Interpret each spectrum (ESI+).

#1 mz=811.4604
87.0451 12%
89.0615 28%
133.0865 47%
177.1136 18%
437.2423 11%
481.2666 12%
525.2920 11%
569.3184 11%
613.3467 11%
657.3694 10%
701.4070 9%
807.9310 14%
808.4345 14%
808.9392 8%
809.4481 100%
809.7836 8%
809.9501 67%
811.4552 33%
By mass alone: 133.0865 C6H13O3+, 87.0451 C4H7O2+. RT = 179 s

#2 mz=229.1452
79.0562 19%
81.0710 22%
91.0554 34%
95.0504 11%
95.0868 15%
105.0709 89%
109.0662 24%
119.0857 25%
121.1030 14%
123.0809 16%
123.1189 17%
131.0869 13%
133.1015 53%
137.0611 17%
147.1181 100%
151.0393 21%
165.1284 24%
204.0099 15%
Likely formula C12H20O4 ([M+H]+, ion C12H21O4+). RT = 180 s.
Annotated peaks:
165.1284: C11H17O+ loss of CH2O2 + H2O
147.1181: C11H15+ loss of CH6O4
133.1015: C10H13+ loss of C2H8O4
123.0809: C8H11O+
119.0857: C9H11+
105.0709: C8H9+
91.0554: C7H7+
81.0710: C6H9+

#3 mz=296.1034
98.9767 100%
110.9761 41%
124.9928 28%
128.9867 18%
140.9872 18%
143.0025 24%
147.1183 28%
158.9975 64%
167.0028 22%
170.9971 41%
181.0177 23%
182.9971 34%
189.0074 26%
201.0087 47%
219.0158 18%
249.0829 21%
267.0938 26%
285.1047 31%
No confident match or formula. RT = 180 s

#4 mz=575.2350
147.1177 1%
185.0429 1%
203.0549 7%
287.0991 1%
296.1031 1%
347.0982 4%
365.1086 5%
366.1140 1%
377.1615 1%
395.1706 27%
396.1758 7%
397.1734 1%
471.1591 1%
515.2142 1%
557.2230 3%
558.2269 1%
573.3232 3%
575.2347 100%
Likely formula C24H40O14 ([M+Na]+, ion C24H40NaO14+). RT = 182 s.
Annotated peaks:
575.2347: precursor
557.2230: C24H38NaO13+ loss of H2O
395.1706: C18H28NaO8+
365.1086: C14H21O11+
347.0982: C14H19O10+
287.0991: C9H19O10+
203.0549: C8H11O6+

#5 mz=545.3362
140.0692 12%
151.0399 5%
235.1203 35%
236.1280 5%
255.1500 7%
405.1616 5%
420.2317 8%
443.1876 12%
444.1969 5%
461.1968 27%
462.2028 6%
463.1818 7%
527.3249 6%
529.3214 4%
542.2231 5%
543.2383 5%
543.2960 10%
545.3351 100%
Precursor loses H2O to 527.3249. RT = 189 s

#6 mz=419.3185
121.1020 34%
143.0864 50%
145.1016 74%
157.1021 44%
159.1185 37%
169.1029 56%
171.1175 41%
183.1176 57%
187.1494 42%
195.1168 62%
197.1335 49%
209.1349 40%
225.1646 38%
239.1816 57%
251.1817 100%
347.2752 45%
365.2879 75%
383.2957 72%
The ion is C26H43O4+. Likely class: Steroids and steroid derivatives. RT = 194 s.
Annotated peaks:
383.2957: C26H39O2+ loss of 2 H2O
347.2752: C26H35+ loss of H8O4
225.1646: C17H21+
197.1335: C15H17+
195.1168: C15H15+
187.1494: C14H19+
183.1176: C14H15+
171.1175: C13H15+
157.1021: C12H13+
145.1016: C11H13+
143.0864: C11H11+
121.1020: C9H13+

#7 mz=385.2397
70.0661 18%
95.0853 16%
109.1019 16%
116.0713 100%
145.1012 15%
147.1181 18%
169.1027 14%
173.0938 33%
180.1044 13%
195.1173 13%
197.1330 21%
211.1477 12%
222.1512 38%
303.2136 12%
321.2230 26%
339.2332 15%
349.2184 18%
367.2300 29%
Precursor loses H2O to 367.2300, 2 H2O to 349.2184, CH2O2 to 339.2332, CH2O2 + H2O to 321.2230. By mass alone: 147.1181 C11H15+, 145.1012 C11H13+, 116.0713 C5H10NO2+, 109.1019 C8H13+, 95.0853 C7H11+, 70.0661 C4H8N+. RT = 195 s

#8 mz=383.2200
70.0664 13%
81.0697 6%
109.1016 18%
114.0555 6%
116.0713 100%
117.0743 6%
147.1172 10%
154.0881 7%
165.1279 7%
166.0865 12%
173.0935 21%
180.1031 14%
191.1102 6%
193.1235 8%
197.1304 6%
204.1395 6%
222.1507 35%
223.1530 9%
Likely formula C19H30N2O6 ([M+H]+, ion C19H31N2O6+). Likely class: Carboxylic acids and derivatives. RT = 196 s.
Annotated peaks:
222.1507: C13H20NO2+
204.1395: C13H18NO+
193.1235: C12H17O2+
180.1031: C10H14NO2+
173.0935: C7H13N2O3+
166.0865: C9H12NO2+
165.1279: C11H17O+
147.1172: C11H15+
116.0713: C5H10NO2+
114.0555: C5H8NO2+
109.1016: C8H13+
81.0697: C6H9+

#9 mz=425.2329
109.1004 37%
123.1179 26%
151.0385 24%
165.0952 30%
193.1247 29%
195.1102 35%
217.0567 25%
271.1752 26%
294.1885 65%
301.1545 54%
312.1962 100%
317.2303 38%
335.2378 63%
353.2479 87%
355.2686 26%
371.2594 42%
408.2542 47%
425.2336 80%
Best ion formula, uncertain: C26H33O5+. RT = 197 s

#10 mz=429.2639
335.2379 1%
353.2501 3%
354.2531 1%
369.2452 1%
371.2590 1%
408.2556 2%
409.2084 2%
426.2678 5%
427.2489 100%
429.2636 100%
The ion is C24H38NaO5+. This scan alone may not settle the call. RT = 200 s

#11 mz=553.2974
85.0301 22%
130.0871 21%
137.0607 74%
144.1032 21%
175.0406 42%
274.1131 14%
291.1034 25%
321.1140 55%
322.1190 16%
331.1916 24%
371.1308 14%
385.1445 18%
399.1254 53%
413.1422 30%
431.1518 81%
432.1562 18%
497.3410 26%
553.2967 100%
By mass alone: 144.1032 C7H14NO2+, 137.0607 C8H9O2+, 130.0871 C6H12NO2+. RT = 201 s

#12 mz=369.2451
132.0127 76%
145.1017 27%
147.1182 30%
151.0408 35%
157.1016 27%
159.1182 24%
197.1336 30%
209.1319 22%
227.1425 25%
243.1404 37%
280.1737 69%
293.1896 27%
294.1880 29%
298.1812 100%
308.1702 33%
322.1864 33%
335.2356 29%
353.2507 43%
Best ion formula, uncertain: C24H33O3+. Possibly formed in the source. RT = 202 s

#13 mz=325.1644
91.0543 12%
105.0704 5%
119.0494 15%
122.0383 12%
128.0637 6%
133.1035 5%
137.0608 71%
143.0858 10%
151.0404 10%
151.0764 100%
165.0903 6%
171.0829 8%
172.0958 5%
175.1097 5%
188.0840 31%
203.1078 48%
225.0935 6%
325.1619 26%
By mass alone: 151.0764 C9H11O2+, 143.0858 C11H11+, 137.0608 C8H9O2+, 105.0704 C8H9+, 91.0543 C7H7+. RT = 202 s

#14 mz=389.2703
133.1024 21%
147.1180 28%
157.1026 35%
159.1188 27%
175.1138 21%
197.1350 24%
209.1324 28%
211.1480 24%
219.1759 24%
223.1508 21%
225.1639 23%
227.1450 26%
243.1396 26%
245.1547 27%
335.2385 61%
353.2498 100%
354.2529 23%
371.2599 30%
Likely CC(CCC(=O)O)C1CCC2C3C(O)C(O)C4CC(O)CCC4(C)C3CC(O)C12C or a close isomer (C24H40O6, [M+H-2H2O]+). Likely class: Steroids and steroid derivatives. RT = 202 s.
Possible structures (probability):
3beta,7alpha,12alpha-Trihydroxychol-5-en-24-oic Acid, CC(CCC(=O)O)C1CCC2C3C(O)C=C4CC(O)CCC4(C)C3CC(O)C12C as [M+H-H2O]+: 0.11
CC(CCC(=O)O)C1CCC2C3C(O)C(O)C4CC(O)CCC4(C)C3CC(O)C12C as [M+H-2H2O]+: 0.05
CC(CCC(=O)O)C1CCC2C3C(=O)C(O)C4CC(O)CCC4(C)C3CCC12C as [M+H-H2O]+: 0.04
other: 0.80
Annotated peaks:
371.2599: C24H35O3+ loss of H2O
353.2498: C24H33O2+ loss of 2 H2O
335.2385: C24H31O+ loss of 3 H2O
245.1547: C16H21O2+
243.1396: C16H19O2+
225.1639: C17H21+
219.1759: C15H23O+
211.1480: C16H19+
209.1324: C16H17+
147.1180: C11H15+
133.1024: C10H13+

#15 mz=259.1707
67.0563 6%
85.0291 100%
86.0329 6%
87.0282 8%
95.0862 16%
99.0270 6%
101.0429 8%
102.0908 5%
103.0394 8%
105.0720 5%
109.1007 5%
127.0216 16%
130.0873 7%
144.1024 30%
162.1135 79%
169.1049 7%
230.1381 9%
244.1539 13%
By mass alone: 109.1007 C8H13+, 95.0862 C7H11+, 85.0291 C4H5O2+. RT = 204 s

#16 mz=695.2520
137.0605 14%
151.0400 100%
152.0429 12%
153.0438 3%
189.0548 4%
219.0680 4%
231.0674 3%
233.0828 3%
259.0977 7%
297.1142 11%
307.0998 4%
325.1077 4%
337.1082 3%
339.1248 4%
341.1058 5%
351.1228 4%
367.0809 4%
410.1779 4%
The ion is C40H39O11+. This scan alone may not settle the call. RT = 205 s.
Annotated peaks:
367.0809: C20H15O7+
339.1248: C20H19O5+
297.1142: C18H17O4+
259.0977: C15H15O4+
189.0548: C11H9O3+
151.0400: C8H7O3+
137.0605: C8H9O2+

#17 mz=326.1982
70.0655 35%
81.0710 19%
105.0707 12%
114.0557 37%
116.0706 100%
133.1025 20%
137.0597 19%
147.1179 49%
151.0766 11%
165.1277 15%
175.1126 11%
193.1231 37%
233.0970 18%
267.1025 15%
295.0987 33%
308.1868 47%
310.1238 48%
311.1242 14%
Likely formula C17H27NO5 ([M+H]+, ion C17H28NO5+). Likely class: Carboxylic acids and derivatives. This scan alone may not settle the call. RT = 211 s.
Annotated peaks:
308.1868: C17H26NO4+ loss of H2O
193.1231: C12H17O2+
175.1126: C12H15O+
165.1277: C11H17O+
151.0766: C9H11O2+
147.1179: C11H15+
137.0597: C8H9O2+
133.1025: C10H13+
116.0706: C5H10NO2+
114.0557: C5H8NO2+
105.0707: C8H9+
81.0710: C6H9+
70.0655: C4H8N+

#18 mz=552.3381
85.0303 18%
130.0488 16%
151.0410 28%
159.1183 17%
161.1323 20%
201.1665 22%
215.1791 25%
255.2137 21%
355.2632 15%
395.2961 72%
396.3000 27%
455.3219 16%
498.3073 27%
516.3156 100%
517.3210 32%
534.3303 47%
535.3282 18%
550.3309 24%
Best ion formula, uncertain: C30H50NO6S+. RT = 211 s.
Annotated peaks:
516.3156: C30H46NO4S+ loss of 2 H2O
498.3073: C30H44NO3S+ loss of 3 H2O
355.2632: C24H35O2+
255.2137: C16H31S+
215.1791: C16H23+
201.1665: C12H25S+
161.1323: C12H17+

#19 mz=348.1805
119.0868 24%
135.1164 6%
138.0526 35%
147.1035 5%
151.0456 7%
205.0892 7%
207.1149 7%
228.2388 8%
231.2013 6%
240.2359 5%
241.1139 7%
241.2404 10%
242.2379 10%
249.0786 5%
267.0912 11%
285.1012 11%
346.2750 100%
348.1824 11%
Best ion formula, uncertain: C17H27NNaO5+. This ion alone may not settle the call. Some main peaks are unassigned, so the spectrum may be mixed. RT = 211 s

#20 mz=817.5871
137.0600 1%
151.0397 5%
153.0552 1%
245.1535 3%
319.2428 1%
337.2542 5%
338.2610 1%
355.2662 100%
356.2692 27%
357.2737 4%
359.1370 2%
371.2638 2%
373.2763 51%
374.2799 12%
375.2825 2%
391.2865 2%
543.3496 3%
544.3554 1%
The ion is C48H81O10+. RT = 214 s

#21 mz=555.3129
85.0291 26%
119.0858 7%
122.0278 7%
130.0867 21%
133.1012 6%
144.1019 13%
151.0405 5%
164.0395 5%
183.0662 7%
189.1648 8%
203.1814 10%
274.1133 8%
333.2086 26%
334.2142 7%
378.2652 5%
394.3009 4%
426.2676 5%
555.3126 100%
By mass alone: 133.1012 C10H13+, 119.0858 C9H11+, 85.0291 C4H5O2+. RT = 214 s

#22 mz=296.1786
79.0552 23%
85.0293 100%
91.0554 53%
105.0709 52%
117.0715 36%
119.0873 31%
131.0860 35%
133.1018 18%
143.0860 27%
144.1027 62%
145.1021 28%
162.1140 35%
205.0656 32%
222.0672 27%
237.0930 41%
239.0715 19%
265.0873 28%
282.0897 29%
By mass alone: 145.1021 C11H13+, 133.1018 C10H13+, 131.0860 C10H11+, 105.0709 C8H9+, 91.0554 C7H7+, 85.0293 C4H5O2+, 79.0552 C6H7+. RT = 219 s

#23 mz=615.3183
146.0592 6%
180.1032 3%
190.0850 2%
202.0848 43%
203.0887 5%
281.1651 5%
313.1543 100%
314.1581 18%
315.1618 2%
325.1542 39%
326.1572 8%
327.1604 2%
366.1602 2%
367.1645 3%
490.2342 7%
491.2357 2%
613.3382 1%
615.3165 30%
[M+Na]+ of C33H44N4O6, probably Urobilinogen, CCC1=C(C)C(Cc2[nH]c(Cc3[nH]c(CC4NC(=O)C(C)=C4CC)c(C)c3CCC(=O)O)c(CCC(=O)O)c2C)NC1=O. Likely class: Tetrapyrroles and derivatives. RT = 221 s.
Possible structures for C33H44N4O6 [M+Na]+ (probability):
Urobilinogen, CCC1=C(C)C(Cc2[nH]c(Cc3[nH]c(CC4NC(=O)C(C)=C4CC)c(C)c3CCC(=O)O)c(CCC(=O)O)c2C)NC1=O: 0.72
CCC1=C(C)C(Cc2[nH]c(Cc3[nH]c(CC4NC(=O)C(CC)=C4C)c(C)c3CCC(=O)O)c(CCC(=O)O)c2C)NC1=O: 0.08
other: 0.20
Annotated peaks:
615.3165: precursor
281.1651: C18H21N2O+
202.0848: C10H13NNaO2+

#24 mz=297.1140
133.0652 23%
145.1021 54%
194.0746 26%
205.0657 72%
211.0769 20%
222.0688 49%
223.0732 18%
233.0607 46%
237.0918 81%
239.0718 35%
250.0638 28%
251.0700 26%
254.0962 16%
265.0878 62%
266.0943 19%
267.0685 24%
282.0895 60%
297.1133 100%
Likely formula C18H16O4 ([M+H]+, ion C18H17O4+). RT = 228 s.
Possible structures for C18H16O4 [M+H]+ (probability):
5-(4-hydroxy-3-methoxyphenyl)-3-methoxynaphthalen-2-ol, COc1cc(-c2cccc3cc(O)c(OC)cc23)ccc1O: 0.37
Dehydroxymethylailanthoidol, C=Cc1cc(OC)c2oc(-c3ccc(O)c(OC)c3)cc2c1: 0.11
8-(4-hydroxy-3-methoxyphenyl)-3-methoxynaphthalen-2-ol, COc1cc(-c2cccc3cc(OC)c(O)cc23)ccc1O: 0.09
COc1ccc(C=Cc2cc(OC)c3ccoc3c2)cc1O: 0.05
COc1ccc(C=Cc2cc(OC)c3occc3c2)cc1O: 0.05
other: 0.33
Annotated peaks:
297.1133: precursor
282.0895: C17H14O4+•
266.0943: C17H14O3+•
265.0878: C17H13O3+ loss of CH4O
251.0700: C16H11O3+ loss of C2H6O
250.0638: C16H10O3+•
239.0718: C15H11O3+ loss of C3H6O
237.0918: C16H13O2+ loss of C2H4O2
233.0607: C16H9O2+ loss of C2H8O2
222.0688: C15H10O2+•
211.0769: C14H11O2+ loss of C4H6O2
205.0657: C15H9O+ loss of C3H8O3
145.1021: C11H13+
133.0652: C9H9O+

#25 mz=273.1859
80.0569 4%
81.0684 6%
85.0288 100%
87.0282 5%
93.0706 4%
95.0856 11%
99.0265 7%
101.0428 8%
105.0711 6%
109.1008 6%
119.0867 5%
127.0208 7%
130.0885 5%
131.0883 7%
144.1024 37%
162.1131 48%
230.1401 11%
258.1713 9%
By mass alone: 109.1008 C8H13+, 95.0856 C7H11+, 85.0288 C4H5O2+. RT = 230 s
